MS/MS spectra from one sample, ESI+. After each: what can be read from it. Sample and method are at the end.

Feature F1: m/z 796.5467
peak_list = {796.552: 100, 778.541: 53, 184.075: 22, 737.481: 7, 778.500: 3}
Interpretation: Ion C44H79NO9P+, likely [M+H]+ of C44H78NO9P; structure open. Estimated probability 0.76. tR 4.0 min.
Annotated peaks: m/z 796.552 C44H79NO9P+ (precursor); m/z 778.541 C44H77NO8P+ (H2O lost); m/z 737.481 C41H70O9P+ (C3H9N lost); m/z 184.075 C12H10NO+

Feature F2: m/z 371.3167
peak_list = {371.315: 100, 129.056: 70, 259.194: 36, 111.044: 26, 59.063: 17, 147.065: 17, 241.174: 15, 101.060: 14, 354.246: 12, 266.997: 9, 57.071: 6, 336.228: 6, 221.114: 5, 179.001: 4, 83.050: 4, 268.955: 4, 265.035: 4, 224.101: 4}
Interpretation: Likely Di(2-ethylhexyl) adipate, CCCCC(CC)COC(=O)CCCCC(=O)OCC(CC)CCCC (C22H42O4, [M+H]+). Class: Fatty Acyls. A better scan would help confirm this. Estimated probability 0.84. tR 4.2 min.
Annotated peaks: m/z 371.315 C22H43O4+ (precursor); m/z 147.065 C6H11O4+; m/z 129.056 C6H9O3+; m/z 111.044 C6H7O2+; m/z 101.060 C5H9O2+; m/z 83.050 C5H7O+; m/z 57.071 C4H9+ from *CCCC
Ranked candidates for C22H42O4 [M+H]+: Di(2-ethylhexyl) adipate, CCCCC(CC)COC(=O)CCCCC(=O)OCC(CC)CCCC: 0.84; Dioctyl adipate, CCCCCCCCOC(=O)CCCCC(=O)OCCCCCCCC: 0.03; none of these: 0.13

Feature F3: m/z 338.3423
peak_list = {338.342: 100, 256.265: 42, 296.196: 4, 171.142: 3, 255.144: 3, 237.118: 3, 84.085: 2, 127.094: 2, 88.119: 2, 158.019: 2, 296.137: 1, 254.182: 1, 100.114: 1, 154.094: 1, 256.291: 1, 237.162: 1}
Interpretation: Formula candidates: C22H44NO+ 0.16. tR 4.2 min.

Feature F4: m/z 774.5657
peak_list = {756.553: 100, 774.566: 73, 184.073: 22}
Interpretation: Likely the lipid PC 34:2;O (C42H80NO9P, [M+H]+). Estimated probability 0.75. tR 4.3 min.
Annotated peaks: m/z 774.566 C42H81NO9P+ (precursor); m/z 756.553 C42H79NO8P+ (H2O lost); m/z 184.073 C5H15NO4P+

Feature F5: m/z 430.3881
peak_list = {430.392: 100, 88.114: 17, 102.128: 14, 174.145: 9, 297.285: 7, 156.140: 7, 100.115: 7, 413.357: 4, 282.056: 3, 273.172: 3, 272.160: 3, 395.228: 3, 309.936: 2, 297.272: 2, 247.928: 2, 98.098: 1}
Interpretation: Tentative composition C25H52NO4+. A better scan would help confirm this. tR 4.3 min.

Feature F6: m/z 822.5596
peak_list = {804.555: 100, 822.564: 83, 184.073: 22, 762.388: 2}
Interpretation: Ion C46H81NO9P+, likely [M+H]+ of C46H80NO9P; structure open. Class: Glycerophospholipids. A better scan would help confirm this. Estimated probability 0.79. tR 4.3 min.
Annotated peaks: m/z 822.564 C46H81NO9P+ (precursor); m/z 804.555 C46H79NO8P+ (H2O lost); m/z 184.073 C5H15NO4P+

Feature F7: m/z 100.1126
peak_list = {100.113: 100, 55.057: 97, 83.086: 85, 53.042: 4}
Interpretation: The ion is C6H14N+. tR 4.4 min.

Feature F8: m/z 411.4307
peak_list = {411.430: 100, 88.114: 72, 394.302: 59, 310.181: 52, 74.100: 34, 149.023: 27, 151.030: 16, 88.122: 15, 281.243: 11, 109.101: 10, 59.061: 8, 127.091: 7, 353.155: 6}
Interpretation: Tentative composition C26H55N2O+. A better scan would help confirm this. tR 4.5 min.

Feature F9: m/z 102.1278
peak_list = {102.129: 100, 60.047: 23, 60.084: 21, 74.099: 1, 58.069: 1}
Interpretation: Tentative composition C6H16N+. tR 4.5 min.

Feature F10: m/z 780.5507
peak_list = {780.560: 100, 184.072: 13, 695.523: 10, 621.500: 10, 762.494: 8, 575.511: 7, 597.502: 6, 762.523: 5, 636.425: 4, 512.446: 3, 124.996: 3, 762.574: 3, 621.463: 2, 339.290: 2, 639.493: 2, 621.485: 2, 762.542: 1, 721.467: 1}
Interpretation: Tentative composition C44H79NO8P+. tR 4.6 min.

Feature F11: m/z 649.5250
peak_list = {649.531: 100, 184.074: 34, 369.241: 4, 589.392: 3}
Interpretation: Likely the lipid SM 30:0;O2 (C35H73N2O6P, [M+H]+). Estimated probability 0.82. tR 4.7 min.
Annotated peaks: m/z 649.531 C35H74N2O6P+ (precursor); m/z 369.241 C17H38O6P+; m/z 184.074 C5H15NO4P+

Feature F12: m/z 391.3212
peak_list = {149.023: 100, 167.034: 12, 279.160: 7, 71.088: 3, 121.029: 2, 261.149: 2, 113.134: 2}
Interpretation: Ion C25H43O3+, likely [M+H]+ of C25H42O3; structure open. tR 4.8 min.

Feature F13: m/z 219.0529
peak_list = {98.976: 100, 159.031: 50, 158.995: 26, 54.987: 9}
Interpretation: Reads as metal adduct ion. Estimated probability 0.60. tR 4.8 min.

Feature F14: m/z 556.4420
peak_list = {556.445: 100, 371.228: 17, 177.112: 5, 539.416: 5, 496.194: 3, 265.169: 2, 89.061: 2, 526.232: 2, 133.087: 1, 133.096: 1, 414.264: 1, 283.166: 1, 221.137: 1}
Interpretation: Ion C28H62NO9+, likely [M+NH4]+ of C28H58O9; structure open. Class: Organooxygen compounds. A better scan would help confirm this. Estimated probability 0.90. tR 4.9 min.
Annotated peaks: m/z 556.445 C28H62NO9+ (precursor); m/z 539.416 C28H59O9+ (NH3 lost); m/z 371.228 C16H35O9+; m/z 265.169 C15H23NO3+•; m/z 133.087 C6H13O3+
Ranked candidates for C28H58O9 [M+NH4]+: Octaethylene glycol monododecyl ether, CCCCCCCCCCCCOCCOCCOCCOCCOCCOCCOCCOCCO: 0.44; CCCCCCCCCCC(C)OCCOCCOCCOCCOCCOCCOCCOCCO (in silico): 0.03; none of these: 0.53

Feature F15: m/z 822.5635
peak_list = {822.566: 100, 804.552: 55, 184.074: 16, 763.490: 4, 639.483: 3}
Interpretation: Likely the lipid PC 38:6;O (C46H80NO9P, [M+H]+). Estimated probability 0.83. tR 4.9 min.
Annotated peaks: m/z 822.566 C46H81NO9P+ (precursor); m/z 804.552 C46H79NO8P+ (H2O lost); m/z 763.490 C43H72O9P+ (C3H9N lost); m/z 184.074 C5H15NO4P+

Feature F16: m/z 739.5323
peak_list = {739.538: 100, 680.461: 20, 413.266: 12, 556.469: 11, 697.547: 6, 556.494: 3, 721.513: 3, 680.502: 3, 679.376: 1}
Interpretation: Ion C39H77N2NaO7P+, likely [M+Na]+ of C39H77N2O7P; structure open. Class: Sphingolipids. Estimated probability 0.91. tR 5.0 min.
Annotated peaks: m/z 739.538 C39H77N2NaO7P+ (precursor); m/z 680.461 C36H68NNaO7P+ (C3H9N lost); m/z 556.469 C34H63NNaO3+

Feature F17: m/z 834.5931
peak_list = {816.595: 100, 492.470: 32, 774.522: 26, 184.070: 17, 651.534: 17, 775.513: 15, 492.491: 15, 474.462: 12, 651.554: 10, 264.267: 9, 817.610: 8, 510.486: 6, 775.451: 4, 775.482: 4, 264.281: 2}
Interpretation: Tentative composition C44H84NO13+. A better scan would help confirm this. tR 5.2 min.

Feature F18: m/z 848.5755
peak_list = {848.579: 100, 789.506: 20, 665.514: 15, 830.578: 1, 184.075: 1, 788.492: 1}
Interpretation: Likely the lipid PC 38:4;O (C46H84NO9P, [M+Na]+). Estimated probability 0.88. tR 5.2 min.
Annotated peaks: m/z 848.579 C46H84NNaO9P+ (precursor); m/z 789.506 C43H75NaO9P+ (C3H9N lost)

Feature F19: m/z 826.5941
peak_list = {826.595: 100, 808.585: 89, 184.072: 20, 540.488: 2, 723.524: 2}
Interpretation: Tentatively the lipid PC 38:4;O (C46H84NO9P, [M+H]+). A better scan would help confirm this. Estimated probability 0.66. tR 5.3 min.
Annotated peaks: m/z 826.595 C46H85NO9P+ (precursor); m/z 808.585 C46H83NO8P+ (H2O lost)

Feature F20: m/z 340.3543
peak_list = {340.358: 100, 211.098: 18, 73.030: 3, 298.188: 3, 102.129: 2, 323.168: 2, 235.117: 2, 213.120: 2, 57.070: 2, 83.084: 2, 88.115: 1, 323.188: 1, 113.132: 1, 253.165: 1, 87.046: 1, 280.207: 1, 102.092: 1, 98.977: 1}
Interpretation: Low-mass fragments fit 113.132 C8H17+, 57.070 C4H9+. tR 5.4 min.

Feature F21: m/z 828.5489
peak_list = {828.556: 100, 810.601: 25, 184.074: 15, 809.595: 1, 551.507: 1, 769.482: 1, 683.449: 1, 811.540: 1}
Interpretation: Tentative composition C48H79NO8P+. tR 5.4 min.

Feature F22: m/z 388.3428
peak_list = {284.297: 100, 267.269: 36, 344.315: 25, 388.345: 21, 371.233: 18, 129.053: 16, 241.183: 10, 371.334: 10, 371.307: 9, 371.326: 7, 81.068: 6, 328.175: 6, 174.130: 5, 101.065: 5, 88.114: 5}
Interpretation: Formula candidates: C22H46NO4+ 0.14. tR 5.4 min.

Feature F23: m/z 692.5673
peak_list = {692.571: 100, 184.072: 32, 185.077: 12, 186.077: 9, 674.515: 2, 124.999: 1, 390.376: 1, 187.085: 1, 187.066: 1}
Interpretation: Formula candidates: C37H79N3O6P+ 0.19. tR 5.5 min.

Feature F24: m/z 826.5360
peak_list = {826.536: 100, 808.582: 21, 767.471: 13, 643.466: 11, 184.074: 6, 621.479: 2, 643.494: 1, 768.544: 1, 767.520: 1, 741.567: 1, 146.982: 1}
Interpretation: The ion is C46H78NNaO8P+. tR 5.5 min.

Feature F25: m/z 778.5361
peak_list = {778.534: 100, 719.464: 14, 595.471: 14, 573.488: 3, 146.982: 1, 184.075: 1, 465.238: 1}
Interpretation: Tentative composition C42H78NNaO8P+. Class: Glycerophospholipids. Estimated probability 0.51. tR 5.7 min.
Annotated peaks: m/z 778.534 C42H78NNaO8P+ (precursor); m/z 719.464 C39H69NaO8P+ (C3H9N lost); m/z 146.982 C2H5NaO4P+

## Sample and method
Method: QTOF positive mode
Run type: pooled QC
Study: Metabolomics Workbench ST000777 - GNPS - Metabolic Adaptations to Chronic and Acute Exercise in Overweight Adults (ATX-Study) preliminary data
Tags: Metabolomics Workbench, ST000777, MS analysis
MassIVE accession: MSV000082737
